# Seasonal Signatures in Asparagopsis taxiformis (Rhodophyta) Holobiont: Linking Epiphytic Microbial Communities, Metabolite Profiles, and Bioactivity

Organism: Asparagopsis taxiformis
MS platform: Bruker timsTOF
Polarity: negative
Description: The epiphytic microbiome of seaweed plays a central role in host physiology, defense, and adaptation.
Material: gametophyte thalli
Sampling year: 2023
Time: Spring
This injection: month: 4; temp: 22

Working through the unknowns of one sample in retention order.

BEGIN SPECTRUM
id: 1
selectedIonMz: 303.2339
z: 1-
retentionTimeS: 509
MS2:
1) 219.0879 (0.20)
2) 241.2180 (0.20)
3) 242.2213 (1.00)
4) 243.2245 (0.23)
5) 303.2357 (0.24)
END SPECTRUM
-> The ion is C20H31O2-. A better scan would help confirm this. Some main peaks are unassigned, so the spectrum may be mixed.

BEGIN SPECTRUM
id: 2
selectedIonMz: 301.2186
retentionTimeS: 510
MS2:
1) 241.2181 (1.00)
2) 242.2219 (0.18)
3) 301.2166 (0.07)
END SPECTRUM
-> C20H29O2-; most likely C20H30O2 as [M-H]-. No structure assigned.

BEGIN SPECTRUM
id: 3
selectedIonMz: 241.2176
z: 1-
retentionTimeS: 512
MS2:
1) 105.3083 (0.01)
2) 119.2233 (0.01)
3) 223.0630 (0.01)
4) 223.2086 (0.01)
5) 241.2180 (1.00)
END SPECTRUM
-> The ion is C15H29O2-. A better scan would help confirm this.

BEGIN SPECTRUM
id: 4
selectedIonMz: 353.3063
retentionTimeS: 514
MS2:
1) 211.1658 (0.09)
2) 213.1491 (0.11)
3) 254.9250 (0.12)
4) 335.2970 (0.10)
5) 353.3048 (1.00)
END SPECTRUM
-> The ion is C22H41O3-.

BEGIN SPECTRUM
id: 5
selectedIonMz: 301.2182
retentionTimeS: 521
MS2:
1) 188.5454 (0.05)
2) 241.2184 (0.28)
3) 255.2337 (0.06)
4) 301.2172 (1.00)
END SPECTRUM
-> The ion is C20H29O2-.

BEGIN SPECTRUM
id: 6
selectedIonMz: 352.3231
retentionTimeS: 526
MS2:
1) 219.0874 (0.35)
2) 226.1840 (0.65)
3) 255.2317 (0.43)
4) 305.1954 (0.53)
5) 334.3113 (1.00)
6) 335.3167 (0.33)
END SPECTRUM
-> The ion is C22H42NO2-. A better scan would help confirm this.

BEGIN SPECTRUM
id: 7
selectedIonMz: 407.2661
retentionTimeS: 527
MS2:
1) 389.2560 (1.00) = C20H37O7- loss of H2O
2) 390.2545 (0.26)
3) 407.2632 (0.57) = C20H39O8- precursor
END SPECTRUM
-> Tentative composition C20H39O8-. A better scan would help confirm this.

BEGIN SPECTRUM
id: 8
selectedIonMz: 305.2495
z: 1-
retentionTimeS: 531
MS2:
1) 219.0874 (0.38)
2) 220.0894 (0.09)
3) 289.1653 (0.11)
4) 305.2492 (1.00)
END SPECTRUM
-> Tentative composition C20H33O2-. A better scan would help confirm this.
